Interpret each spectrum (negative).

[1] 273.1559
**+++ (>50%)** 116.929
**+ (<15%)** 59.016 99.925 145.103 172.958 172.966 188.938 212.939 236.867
Tentative composition C11H21N4O4-. This spectrum alone may not be enough to confirm it. Some main peaks are unassigned, so the spectrum may be mixed. The spectrum may be mixed. Retention time: 7.3 min. CE 30.

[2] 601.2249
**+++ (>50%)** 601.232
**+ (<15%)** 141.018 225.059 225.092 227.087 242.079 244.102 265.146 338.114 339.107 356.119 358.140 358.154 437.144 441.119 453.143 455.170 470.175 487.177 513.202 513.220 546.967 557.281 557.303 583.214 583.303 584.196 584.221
Mass differences fit H2O to 583.214, C6H10O4 to 455.170. Ranked ion formulas (unconfirmed): C30H37N2O9S- (94% of fragment height). Retention time: 7.2 min. CE 30.

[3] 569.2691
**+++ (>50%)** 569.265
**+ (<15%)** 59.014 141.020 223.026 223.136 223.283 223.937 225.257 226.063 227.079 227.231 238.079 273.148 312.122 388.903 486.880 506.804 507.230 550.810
Small ions: 141.020 C6H5O4-, 59.014 C2H3O2-. Retention time: 7.5 min. CE 30.

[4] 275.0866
**+++ (>50%)** 128.036 [C5H6NO3-]
**++ (15-50%)** 102.056 [C4H8NO2-] 127.053 146.044
**+ (<15%)** 74.025 84.046 [C4H6NO-] 96.006 100.935 103.041 116.928 118.922 141.029 145.095 169.101 178.088 178.897 178.985 195.081 196.991 212.943 213.119 257.108
The ion is C10H15N2O7-. This scan alone may not settle the call. Retention time: 7.3 min. CE 30.

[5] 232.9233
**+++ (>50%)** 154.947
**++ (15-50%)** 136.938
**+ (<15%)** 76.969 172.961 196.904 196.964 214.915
Reads as inorganic or metal-containing ion. Retention time: 7.1 min. CE 30.

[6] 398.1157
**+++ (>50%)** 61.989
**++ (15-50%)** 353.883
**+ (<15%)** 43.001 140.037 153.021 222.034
Ranked ion formulas (unconfirmed): C20H20N3O4S- (70% of fragment height). Retention time: 7.0 min. CE 30.

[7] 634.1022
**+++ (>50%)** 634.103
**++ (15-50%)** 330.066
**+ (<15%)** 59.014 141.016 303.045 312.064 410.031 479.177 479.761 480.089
Small ions: 59.014 C2H3O2-. Ranked ion formulas (unconfirmed): C19H30N3O17P2- (88% of fragment height). Top candidate: [M-H]- of C19H31N3O17P2. Retention time: 7.1 min. CE 30.

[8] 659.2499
**+++ (>50%)** 641.243 [C26H37N6O13-] 659.252 [C26H39N6O14- precursor]
**+ (<15%)** 338.137 [C15H20N3O6-] 466.195 484.204 582.197 623.231 [C26H35N6O12-]
Ion C26H39N6O14-, likely [M-H]- of C26H40N6O14; structure open. Retention time: 7.3 min. CE 30.

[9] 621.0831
**+++ (>50%)** 380.016
**++ (15-50%)** 604.068
**+ (<15%)** 141.016 158.931 282.033 300.052 603.071 [C17H25N4O16P2-]
Tentative composition C17H27N4O17P2-. Retention time: 7.1 min. CE 30.

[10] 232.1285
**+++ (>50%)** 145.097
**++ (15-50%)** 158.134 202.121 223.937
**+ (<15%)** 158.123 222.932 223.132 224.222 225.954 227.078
Tentative composition C9H18N3O4-. This scan alone may not settle the call. Retention time: 7.2 min. CE 30.

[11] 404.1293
**+++ (>50%)** 128.037
**++ (15-50%)** 61.989 146.050 239.071 [C13H9N3O2-•] 257.073 275.085
**+ (<15%)** 59.014 146.044 195.081 [C14H11O-]
The ion is C15H22N3O10-. This scan alone may not settle the call. Retention time: 7.8 min. CE 30.

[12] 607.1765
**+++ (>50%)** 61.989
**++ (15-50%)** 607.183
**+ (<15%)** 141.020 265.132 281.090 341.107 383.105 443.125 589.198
Small ions: 141.020 C6H5O4-. Ranked ion formulas (unconfirmed): C27H31N2O14- (89% of fragment height). Retention time: 7.0 min. CE 30.

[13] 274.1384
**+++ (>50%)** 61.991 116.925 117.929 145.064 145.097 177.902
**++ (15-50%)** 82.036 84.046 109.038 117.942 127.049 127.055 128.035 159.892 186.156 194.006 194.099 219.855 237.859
Mass differences fit C5H7NO3 to 145.097. Small ions: 145.097 C6H13N2O2-, 127.055 C10H7-. The spectrum may be mixed. Retention time: 7.4 min. CE 30.

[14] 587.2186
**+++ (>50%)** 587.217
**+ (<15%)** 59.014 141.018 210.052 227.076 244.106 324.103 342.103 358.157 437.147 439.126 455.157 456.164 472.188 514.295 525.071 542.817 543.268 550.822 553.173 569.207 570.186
Mass differences fit H2O to 569.207. Small ions: 59.014 C2H3O2-. Retention time: 7.3 min. CE 30.

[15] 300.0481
**+++ (>50%)** 78.959 [O3P-]
**+ (<15%)** 78.716 96.970
Ion C8H15NO9P-, likely [M-H]- of C8H16NO9P; structure open. Likely class: Organooxygen compounds. Retention time: 7.1 min. CE 30.
Ranked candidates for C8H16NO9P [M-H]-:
  N-Acetyl-glucosamine 1-phosphate, CC(=O)NC1C(OP(=O)(O)O)OC(CO)C(O)C1O 28%
  N-Acetyl-D-Glucosamine 6-Phosphate, CC(=O)NC1C(O)OC(COP(=O)(O)O)C(O)C1O 5%
  none of these 67%

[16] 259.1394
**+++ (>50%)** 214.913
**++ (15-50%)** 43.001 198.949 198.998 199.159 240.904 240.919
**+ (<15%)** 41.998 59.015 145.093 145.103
Small ions: 59.015 C2H3O2-. The spectrum may be mixed. Retention time: 7.2 min. CE 30.

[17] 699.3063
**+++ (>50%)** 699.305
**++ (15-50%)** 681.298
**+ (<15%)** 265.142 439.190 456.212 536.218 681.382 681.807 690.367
Mass differences fit H2O to 681.298. Ranked ion formulas (unconfirmed): C43H43N2O7- (71% of fragment height). Retention time: 7.5 min. CE 30.

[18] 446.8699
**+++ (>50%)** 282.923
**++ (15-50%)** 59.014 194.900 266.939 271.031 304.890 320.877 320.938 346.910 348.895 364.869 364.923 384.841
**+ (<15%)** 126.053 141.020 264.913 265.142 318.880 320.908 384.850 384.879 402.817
Small ions: 59.014 C2H3O2-. The spectrum may be mixed. Retention time: 7.8 min. CE 30.

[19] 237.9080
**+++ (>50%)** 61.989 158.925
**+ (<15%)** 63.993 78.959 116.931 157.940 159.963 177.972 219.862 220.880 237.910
Reads as inorganic or metal-containing ion. Retention time: 7.4 min. CE 30.

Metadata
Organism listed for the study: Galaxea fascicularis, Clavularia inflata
Instrument: ABI Sciex 6600 TripleTOF
Material: whole coral holobiont
Method: HILIC, negative mode
Time: 72 h
Treatment: control (27 °C)
This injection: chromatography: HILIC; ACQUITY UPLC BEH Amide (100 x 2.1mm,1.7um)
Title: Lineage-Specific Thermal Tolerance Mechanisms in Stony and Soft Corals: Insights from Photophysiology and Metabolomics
